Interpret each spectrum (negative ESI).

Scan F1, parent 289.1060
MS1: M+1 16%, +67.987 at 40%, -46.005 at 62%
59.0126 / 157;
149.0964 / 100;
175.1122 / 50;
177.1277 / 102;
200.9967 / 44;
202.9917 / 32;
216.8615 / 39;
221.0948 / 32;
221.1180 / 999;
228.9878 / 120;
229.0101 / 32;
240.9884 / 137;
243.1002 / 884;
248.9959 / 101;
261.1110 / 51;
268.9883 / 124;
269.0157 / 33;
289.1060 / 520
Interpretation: Ion formula probably C16H17O5-. Retention time: 6.3 min. Energy setting: 40.

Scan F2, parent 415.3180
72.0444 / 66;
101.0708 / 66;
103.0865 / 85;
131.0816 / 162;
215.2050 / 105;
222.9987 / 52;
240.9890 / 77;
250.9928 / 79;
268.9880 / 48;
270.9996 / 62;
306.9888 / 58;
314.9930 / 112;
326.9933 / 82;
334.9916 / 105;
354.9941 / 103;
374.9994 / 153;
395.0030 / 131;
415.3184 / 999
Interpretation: Formula: undetermined. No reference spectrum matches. The spectrum may be mixed. Retention time: 6.3 min. Energy setting: 40.

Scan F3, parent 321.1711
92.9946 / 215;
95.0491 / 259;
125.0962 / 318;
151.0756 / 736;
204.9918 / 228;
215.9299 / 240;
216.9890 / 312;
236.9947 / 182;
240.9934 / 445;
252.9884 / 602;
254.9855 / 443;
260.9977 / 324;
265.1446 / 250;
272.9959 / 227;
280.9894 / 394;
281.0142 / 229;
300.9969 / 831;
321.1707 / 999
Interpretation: Formula: undetermined. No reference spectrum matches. The spectrum may be mixed. Retention time: 6.3 min. Energy setting: 40.

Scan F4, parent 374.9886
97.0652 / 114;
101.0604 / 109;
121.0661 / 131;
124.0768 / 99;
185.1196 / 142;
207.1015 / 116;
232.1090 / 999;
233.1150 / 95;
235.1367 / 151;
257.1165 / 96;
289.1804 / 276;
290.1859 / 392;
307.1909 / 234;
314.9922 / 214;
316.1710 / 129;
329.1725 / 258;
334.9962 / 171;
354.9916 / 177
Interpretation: Formula: undetermined. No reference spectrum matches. The spectrum may be mixed. Retention time: 6.4 min. Energy setting: 40.

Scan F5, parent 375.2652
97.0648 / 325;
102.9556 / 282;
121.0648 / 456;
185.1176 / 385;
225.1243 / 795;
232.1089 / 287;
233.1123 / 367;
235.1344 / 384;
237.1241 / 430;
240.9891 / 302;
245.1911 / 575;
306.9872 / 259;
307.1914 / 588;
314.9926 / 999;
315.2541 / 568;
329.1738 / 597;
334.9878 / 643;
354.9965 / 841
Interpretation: Formula: undetermined. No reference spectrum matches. The spectrum may be mixed. Retention time: 6.3 min. Energy setting: 40.

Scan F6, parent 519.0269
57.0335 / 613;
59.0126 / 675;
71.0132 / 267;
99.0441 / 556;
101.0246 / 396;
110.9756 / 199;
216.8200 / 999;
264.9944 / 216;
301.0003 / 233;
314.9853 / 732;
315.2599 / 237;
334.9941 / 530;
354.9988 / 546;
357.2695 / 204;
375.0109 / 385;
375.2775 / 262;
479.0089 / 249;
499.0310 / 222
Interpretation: Formula: undetermined. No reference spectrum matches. The spectrum may be mixed. Retention time: 6.3 min. Energy setting: 40.

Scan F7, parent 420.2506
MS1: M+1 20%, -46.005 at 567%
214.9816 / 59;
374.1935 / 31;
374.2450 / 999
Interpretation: Ion formula probably C22H34N3O5-. Another ion of the same compound would help confirm this. Retention time: 6.4 min. Energy setting: 40.

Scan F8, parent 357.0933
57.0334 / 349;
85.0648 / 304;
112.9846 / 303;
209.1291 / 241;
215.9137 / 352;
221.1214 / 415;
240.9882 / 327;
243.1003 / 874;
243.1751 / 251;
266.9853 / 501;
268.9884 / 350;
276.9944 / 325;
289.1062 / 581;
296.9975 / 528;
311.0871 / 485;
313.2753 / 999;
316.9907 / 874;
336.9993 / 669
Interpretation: Formula: undetermined. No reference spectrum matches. The spectrum may be mixed. Retention time: 6.3 min. Energy setting: 40.

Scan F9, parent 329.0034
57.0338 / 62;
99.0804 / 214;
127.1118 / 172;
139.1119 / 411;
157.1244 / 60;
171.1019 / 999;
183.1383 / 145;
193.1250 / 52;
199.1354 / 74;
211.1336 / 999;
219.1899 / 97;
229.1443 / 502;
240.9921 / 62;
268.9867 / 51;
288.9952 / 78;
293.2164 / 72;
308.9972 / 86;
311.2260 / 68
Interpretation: Formula: undetermined. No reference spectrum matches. The spectrum may be mixed. Retention time: 6.4 min. Energy setting: 40.

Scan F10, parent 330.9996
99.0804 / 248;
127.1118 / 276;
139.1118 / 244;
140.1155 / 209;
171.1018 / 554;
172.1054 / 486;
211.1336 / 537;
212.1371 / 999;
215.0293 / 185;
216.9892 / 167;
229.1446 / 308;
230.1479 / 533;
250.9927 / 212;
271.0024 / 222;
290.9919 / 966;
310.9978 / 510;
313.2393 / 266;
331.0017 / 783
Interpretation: Formula: undetermined. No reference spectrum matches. The spectrum may be mixed. Retention time: 6.4 min. Energy setting: 40.

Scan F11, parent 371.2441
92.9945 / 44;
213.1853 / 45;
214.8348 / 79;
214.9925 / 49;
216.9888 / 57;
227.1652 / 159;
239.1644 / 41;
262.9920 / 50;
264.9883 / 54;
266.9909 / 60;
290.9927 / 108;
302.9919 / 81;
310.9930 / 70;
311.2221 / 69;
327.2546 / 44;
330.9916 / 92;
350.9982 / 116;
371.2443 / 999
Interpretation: Formula: undetermined. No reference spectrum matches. The spectrum may be mixed. Retention time: 6.3 min. Energy setting: 40.

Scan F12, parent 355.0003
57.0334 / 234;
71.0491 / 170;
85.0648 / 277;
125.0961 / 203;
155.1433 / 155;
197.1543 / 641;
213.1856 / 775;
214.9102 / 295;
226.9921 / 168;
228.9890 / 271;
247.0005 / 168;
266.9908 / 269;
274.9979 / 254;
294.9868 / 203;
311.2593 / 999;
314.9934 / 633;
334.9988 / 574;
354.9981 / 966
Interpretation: Formula: undetermined. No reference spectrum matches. The spectrum may be mixed. Retention time: 6.4 min. Energy setting: 40.

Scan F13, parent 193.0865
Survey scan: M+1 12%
125.0964 / 7;
152.9951 / 9;
173.0015 / 8;
177.0549 / 16 C10H9O3-;
178.0624 / 7 C10H10O3-•;
193.0863 / 999 C11H13O3- (precursor)
Interpretation: Ion C11H13O3-, likely [M-H]- of C11H14O3; structure open. This scan alone may not settle the call. Retention time: 6.4 min. Energy setting: 40.

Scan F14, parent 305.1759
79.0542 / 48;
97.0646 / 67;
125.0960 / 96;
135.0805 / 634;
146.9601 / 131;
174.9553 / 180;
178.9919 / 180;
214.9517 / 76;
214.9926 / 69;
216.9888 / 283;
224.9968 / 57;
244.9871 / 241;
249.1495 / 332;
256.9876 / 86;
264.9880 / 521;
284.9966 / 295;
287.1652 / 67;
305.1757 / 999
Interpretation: Formula: undetermined. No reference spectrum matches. The spectrum may be mixed. Retention time: 6.3 min. Energy setting: 40.

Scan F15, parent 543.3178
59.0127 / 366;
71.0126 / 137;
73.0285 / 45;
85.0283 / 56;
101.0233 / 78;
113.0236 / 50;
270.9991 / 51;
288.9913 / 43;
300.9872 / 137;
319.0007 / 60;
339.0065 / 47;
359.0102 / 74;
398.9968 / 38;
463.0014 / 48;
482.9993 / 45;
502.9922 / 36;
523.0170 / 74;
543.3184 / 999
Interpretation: Formula: undetermined. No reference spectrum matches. The spectrum may be mixed. Retention time: 6.4 min. Energy setting: 40.

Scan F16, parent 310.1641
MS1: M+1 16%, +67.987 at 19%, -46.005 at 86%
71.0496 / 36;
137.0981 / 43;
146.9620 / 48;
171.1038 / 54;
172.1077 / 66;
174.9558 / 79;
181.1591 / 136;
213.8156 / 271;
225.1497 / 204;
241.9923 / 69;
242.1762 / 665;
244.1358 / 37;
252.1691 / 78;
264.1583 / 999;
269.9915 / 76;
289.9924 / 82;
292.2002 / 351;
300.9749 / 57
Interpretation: Ion formula probably C14H25NNaO5-. Another ion of the same compound would help confirm this. Retention time: 6.3 min. Energy setting: 40.

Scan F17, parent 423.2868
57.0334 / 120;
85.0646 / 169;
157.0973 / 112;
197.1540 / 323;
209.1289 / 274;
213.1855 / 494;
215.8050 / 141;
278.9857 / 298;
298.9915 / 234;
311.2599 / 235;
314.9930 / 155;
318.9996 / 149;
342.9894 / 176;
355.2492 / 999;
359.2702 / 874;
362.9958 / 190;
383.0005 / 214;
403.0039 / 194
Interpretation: Formula: undetermined. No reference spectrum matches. The spectrum may be mixed. Retention time: 6.4 min. Energy setting: 40.

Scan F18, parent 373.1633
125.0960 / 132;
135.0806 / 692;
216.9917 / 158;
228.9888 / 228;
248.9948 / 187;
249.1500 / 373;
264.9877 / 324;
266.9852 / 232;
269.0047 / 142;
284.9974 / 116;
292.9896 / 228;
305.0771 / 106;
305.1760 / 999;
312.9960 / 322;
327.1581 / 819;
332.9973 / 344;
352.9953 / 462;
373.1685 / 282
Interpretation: Ion formula probably C19H26NaO6-. Another ion of the same compound would help confirm this. The spectrum may be mixed. Retention time: 6.4 min. Energy setting: 40.

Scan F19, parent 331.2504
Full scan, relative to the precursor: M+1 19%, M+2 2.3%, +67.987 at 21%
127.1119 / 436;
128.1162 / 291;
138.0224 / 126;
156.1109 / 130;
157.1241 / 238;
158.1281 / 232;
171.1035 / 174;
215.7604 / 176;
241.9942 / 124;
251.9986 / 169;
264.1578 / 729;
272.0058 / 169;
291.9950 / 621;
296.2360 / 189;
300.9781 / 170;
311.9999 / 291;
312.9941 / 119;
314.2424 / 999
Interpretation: Ion formula probably C18H35O5-. This scan alone may not settle the call. Some main peaks are unassigned, so the spectrum may be mixed. Retention time: 6.3 min. Energy setting: 40.

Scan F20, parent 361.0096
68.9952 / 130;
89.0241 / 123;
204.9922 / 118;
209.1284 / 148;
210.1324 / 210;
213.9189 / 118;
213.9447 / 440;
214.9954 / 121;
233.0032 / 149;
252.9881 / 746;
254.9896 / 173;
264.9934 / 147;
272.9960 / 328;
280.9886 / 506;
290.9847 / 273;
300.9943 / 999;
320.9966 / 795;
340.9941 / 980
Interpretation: Likely metal adduct ion. The spectrum may be mixed. Retention time: 6.4 min. Energy setting: 40.

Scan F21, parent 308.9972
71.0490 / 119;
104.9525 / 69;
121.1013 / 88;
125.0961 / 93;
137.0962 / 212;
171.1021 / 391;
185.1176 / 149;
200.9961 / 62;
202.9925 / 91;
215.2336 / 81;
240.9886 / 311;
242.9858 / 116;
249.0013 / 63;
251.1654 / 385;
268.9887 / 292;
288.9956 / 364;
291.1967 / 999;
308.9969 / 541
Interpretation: Ion formula probably C12H3F6O3-. Some main peaks are unassigned, so the spectrum may be mixed. The spectrum may be mixed. Retention time: 6.3 min. Energy setting: 40.

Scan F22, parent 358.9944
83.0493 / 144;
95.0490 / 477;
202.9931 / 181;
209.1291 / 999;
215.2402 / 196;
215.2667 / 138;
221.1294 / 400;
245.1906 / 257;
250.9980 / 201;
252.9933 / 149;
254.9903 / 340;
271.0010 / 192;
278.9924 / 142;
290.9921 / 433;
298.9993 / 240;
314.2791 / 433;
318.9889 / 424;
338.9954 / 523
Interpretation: Formula: undetermined. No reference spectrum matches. The spectrum may be mixed. Retention time: 6.4 min. Energy setting: 40.

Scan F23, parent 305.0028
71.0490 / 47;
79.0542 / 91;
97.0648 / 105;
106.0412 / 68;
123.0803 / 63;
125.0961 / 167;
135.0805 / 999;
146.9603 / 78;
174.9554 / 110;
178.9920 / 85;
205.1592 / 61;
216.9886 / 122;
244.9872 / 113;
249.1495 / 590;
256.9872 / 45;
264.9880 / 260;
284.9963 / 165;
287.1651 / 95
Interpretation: Formula: undetermined. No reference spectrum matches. The spectrum may be mixed. Retention time: 6.4 min. Energy setting: 40.

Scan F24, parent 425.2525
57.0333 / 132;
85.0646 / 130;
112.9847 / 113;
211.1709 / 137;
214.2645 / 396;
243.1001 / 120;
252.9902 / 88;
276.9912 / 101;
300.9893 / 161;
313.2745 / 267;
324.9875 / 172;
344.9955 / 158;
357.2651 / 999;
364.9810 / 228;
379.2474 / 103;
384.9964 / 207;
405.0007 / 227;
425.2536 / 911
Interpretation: Formula: undetermined. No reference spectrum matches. The spectrum may be mixed. Retention time: 6.3 min. Energy setting: 40.

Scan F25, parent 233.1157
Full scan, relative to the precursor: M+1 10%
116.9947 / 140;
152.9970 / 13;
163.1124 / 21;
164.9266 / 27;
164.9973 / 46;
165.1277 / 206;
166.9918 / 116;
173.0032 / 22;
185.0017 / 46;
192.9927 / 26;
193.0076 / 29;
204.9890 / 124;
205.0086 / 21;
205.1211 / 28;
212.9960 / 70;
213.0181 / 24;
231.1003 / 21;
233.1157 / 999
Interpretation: Formula: undetermined. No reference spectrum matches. Retention time: 6.4 min. Energy setting: 40.

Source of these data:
Species: Triticum aestivum
Acquired on: Thermo Q Exactive HF-X Orbitrap
Preparation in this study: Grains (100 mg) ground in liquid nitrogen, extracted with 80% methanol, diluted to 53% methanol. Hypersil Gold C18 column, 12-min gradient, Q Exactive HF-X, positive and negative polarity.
Material: grain
Method: negative polarity, C18
Strain: Zhoumai 22
Extract: 80% methanol
Sample: cultivar: ZM22
Dataset: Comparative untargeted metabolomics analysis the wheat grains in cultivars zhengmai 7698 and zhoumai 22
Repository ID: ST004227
